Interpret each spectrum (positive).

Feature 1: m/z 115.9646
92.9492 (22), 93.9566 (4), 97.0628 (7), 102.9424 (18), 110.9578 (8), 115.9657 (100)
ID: Likely inorganic or metal-containing ion. RT = 12.5 min

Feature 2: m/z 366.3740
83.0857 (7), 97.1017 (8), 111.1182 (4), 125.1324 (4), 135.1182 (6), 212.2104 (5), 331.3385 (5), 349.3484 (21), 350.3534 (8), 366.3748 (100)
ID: Probably FA 24:1 amide, C24H47NO, as [M+H]+. RT = 12.5 min.
Peaks:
366.3748 precursor
349.3484 C24H45O+ loss of NH3
331.3385 C24H43+ loss of H2O + NH3
135.1182 C10H15+
125.1324 C9H17+
111.1182 C8H15+
97.1017 C7H13+
83.0857 C6H11+

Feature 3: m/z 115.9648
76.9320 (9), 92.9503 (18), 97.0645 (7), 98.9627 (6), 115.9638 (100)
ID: Likely inorganic or metal-containing ion. RT = 12.5 min

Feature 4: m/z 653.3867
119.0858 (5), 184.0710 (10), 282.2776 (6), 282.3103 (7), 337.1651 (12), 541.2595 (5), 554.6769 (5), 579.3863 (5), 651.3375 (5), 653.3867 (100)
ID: Losses from the precursor: C2H2O3 to 579.3863. By mass alone: 119.0858 C9H11+. RT = 12.6 min

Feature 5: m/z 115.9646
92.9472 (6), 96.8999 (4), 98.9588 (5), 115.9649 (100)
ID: Likely inorganic or metal-containing ion. A better scan would help confirm this. RT = 12.6 min

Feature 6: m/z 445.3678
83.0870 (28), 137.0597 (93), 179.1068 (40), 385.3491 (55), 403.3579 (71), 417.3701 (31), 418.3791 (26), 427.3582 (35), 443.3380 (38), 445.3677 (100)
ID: Ion formula probably C29H49O3+. RT = 12.6 min

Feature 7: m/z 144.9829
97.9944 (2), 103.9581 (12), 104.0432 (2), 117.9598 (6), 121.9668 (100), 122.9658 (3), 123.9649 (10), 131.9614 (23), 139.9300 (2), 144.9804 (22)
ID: Likely inorganic or metal-containing ion. RT = 12.6 min

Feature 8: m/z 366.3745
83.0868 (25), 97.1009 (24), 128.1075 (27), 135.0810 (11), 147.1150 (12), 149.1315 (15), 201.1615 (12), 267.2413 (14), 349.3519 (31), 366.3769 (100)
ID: Composition C24H48NO+; not identified further. A better scan would help confirm this. RT = 12.6 min

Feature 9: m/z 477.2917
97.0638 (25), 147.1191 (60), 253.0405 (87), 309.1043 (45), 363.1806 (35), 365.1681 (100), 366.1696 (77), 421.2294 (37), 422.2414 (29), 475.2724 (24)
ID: Losses from the precursor: C4H8 to 421.2294. RT = 12.6 min

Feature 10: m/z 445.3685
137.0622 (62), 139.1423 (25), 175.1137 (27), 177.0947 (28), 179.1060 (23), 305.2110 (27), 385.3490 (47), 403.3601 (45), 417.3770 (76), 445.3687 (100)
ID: Ion formula probably C29H49O3+. RT = 12.6 min

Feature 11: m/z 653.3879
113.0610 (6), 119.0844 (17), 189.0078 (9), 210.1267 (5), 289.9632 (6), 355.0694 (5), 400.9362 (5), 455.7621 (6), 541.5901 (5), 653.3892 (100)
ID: By mass alone: 113.0610 C6H9O2+. RT = 12.6 min

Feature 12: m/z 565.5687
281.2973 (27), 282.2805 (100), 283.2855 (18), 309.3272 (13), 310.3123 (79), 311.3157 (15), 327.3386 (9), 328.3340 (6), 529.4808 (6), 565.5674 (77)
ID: [M+H]+ of C36H72N2O2; probably N-[2-(hexadecanoylamino)ethyl]octadecanamide, CCCCCCCCCCCCCCCCCC(=O)NCCNC(=O)CCCCCCCCCCCCCCC or a near isomer. RT = 12.6 min.
Chance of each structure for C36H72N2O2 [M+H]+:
71% N-[2-(hexadecanoylamino)ethyl]octadecanamide, CCCCCCCCCCCCCCCCCC(=O)NCCNC(=O)CCCCCCCCCCCCCCC
29% none of these
Peaks:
565.5674 precursor
327.3386 C20H43N2O+
310.3123 C20H40NO+
309.3272 C20H41N2+
282.2805 C18H36NO+
281.2973 C18H37N2+

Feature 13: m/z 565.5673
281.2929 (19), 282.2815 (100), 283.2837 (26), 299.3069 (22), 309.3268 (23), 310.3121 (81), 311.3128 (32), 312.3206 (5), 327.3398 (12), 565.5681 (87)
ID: Ion formula probably C36H73N2O2+. A better scan would help confirm this. RT = 12.7 min.
Chance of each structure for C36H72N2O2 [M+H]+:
20% N-[2-(hexadecanoylamino)ethyl]octadecanamide, CCCCCCCCCCCCCCCCCC(=O)NCCNC(=O)CCCCCCCCCCCCCCC
8% N-[4-(hexadecanoylamino)butyl]hexadecanamide, CCCCCCCCCCCCCCCC(=O)NCCCCNC(=O)CCCCCCCCCCCCCCC
72% none of these
Peaks:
565.5681 precursor
327.3398 C20H43N2O+
310.3121 C20H40NO+
309.3268 C20H41N2+
299.3069 C18H39N2O+
282.2815 C18H36NO+

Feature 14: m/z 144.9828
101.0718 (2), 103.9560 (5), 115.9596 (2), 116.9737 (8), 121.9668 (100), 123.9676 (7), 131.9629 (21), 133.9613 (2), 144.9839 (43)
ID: Likely inorganic or metal-containing ion. RT = 12.7 min

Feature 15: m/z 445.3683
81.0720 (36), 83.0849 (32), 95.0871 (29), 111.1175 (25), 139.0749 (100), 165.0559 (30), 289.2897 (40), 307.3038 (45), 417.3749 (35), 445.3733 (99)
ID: Losses from the precursor: CO to 417.3749. By mass alone: 111.1175 C8H15+. RT = 12.7 min

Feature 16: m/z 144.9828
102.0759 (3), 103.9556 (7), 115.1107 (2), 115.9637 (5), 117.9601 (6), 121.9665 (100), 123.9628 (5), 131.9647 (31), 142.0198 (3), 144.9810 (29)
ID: Likely inorganic or metal-containing ion. RT = 12.7 min

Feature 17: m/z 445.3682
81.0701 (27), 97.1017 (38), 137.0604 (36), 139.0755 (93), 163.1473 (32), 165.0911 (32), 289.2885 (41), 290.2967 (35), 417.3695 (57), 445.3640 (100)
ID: By mass alone: 97.1017 C7H13+, 81.0701 C6H9+. RT = 12.7 min

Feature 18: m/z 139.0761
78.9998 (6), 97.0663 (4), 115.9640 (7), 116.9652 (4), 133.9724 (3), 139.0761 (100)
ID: Ion formula probably C8H11O2+. A better scan would help confirm this. RT = 12.7 min

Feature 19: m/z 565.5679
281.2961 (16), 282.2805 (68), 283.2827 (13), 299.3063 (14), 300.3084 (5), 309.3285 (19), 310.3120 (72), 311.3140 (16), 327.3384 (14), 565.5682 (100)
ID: [M+H]+ of C36H72N2O2; probably N-[2-(hexadecanoylamino)ethyl]octadecanamide, CCCCCCCCCCCCCCCCCC(=O)NCCNC(=O)CCCCCCCCCCCCCCC or a near isomer. RT = 12.7 min.
Chance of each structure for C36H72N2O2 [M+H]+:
73% N-[2-(hexadecanoylamino)ethyl]octadecanamide, CCCCCCCCCCCCCCCCCC(=O)NCCNC(=O)CCCCCCCCCCCCCCC
27% none of these
Peaks:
565.5682 precursor
327.3384 C20H43N2O+
310.3120 C20H40NO+
309.3285 C20H41N2+
299.3063 C18H39N2O+
282.2805 C18H36NO+
281.2961 C18H37N2+

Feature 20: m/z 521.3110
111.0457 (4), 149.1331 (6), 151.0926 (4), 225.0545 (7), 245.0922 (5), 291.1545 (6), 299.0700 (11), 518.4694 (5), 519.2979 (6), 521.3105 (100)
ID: By mass alone: 149.1331 C11H17+. RT = 12.8 min

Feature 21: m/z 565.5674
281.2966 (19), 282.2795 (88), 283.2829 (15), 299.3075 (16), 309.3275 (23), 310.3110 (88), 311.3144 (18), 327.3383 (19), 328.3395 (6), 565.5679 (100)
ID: [M+H]+ of C36H72N2O2; probably N-[2-(hexadecanoylamino)ethyl]octadecanamide, CCCCCCCCCCCCCCCCCC(=O)NCCNC(=O)CCCCCCCCCCCCCCC or a near isomer. RT = 12.8 min.
Chance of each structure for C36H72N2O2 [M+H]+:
73% N-[2-(hexadecanoylamino)ethyl]octadecanamide, CCCCCCCCCCCCCCCCCC(=O)NCCNC(=O)CCCCCCCCCCCCCCC
27% none of these
Peaks:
565.5679 precursor
327.3383 C20H43N2O+
310.3110 C20H40NO+
309.3275 C20H41N2+
299.3075 C18H39N2O+
282.2795 C18H36NO+
281.2966 C18H37N2+

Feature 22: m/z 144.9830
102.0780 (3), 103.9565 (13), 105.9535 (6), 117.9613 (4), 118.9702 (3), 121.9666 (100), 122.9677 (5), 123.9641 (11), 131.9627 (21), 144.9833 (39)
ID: Likely inorganic or metal-containing ion. RT = 12.8 min

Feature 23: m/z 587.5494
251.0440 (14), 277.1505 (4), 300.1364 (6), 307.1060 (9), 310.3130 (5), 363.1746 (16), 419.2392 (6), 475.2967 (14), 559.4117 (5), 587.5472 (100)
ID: Composition C36H72N2NaO2+; not identified further. Another ion of the same compound would help confirm this. RT = 12.8 min

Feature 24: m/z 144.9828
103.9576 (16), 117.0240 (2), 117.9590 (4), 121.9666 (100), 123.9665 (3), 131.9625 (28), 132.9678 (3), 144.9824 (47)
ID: Likely inorganic or metal-containing ion. RT = 12.9 min

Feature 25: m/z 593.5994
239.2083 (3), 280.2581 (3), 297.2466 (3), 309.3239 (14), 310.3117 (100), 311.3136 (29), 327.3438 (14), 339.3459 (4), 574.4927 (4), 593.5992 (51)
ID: [M+H]+ of C38H76N2O2; a weak lead is CCCCCCCCCCCCCCCCCC(=O)NCCNC(=O)CCCCCCCCCCCCCCCCC or something close to it. A better scan would help confirm this. RT = 12.9 min.
Chance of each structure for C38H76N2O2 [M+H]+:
65% CCCCCCCCCCCCCCCCCC(=O)NCCNC(=O)CCCCCCCCCCCCCCCCC
5% CC(C)CCCCCCCCCCCCCCC(=O)NCCNC(=O)CCCCCCCCCCCCCCC(C)C
30% none of these
Peaks:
593.5992 precursor
310.3117 C20H40NO+

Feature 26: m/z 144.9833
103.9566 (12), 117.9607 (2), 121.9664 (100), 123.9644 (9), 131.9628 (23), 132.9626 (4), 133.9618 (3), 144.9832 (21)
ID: Ion formula probably C5H2N2NaS+. The call may need more than this one scan. Some main peaks are unassigned, so the spectrum may be mixed. RT = 12.9 min

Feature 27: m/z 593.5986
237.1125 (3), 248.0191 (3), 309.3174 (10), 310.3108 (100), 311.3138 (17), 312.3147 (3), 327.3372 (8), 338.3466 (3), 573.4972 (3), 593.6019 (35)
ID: C38H77N2O2+; most likely C38H76N2O2 as [M+H]+. No structure assigned. Class: Fatty Acyls. RT = 12.9 min.
Chance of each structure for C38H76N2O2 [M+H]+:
43% CCCCCCCCCCCCCCCCCC(=O)NCCNC(=O)CCCCCCCCCCCCCCCCC
6% CC(C)CCCCCCCCCCCCCCC(=O)NCCNC(=O)CCCCCCCCCCCCCCC(C)C
51% none of these
Peaks:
593.6019 precursor
327.3372 C20H43N2O+
310.3108 C20H40NO+
309.3174 C21H41O+

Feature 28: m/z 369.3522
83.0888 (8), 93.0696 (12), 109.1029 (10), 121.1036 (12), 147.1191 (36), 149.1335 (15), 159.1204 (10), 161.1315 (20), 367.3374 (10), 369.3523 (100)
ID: Composition C27H45+; not identified further. RT = 12.9 min

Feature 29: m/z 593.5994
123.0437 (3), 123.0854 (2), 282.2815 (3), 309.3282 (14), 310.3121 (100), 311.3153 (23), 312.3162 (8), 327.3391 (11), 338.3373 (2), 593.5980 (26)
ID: [M+H]+ of C38H76N2O2; probably CCCCCCCCCCCCCCCCCC(=O)NCCNC(=O)CCCCCCCCCCCCCCCCC or a near isomer. Class: Fatty Acyls. RT = 12.9 min.
Chance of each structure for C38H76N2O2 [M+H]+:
72% CCCCCCCCCCCCCCCCCC(=O)NCCNC(=O)CCCCCCCCCCCCCCCCC
28% none of these
Peaks:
593.5980 precursor
327.3391 C20H43N2O+
310.3121 C20H40NO+
309.3282 C20H41N2+

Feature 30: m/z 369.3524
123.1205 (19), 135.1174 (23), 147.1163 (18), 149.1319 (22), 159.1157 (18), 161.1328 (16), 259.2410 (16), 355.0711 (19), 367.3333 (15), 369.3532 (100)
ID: Ion formula probably C27H45+. RT = 13.0 min

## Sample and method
Source: Homo sapiens
Acquired on: maXis 4G
Preparation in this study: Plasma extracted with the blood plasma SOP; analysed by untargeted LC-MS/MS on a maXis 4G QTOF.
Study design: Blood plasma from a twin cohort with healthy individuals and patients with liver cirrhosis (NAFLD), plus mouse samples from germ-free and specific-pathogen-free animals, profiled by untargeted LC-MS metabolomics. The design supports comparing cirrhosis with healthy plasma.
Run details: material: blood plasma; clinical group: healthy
Dataset: Nobel twin study blood plasma
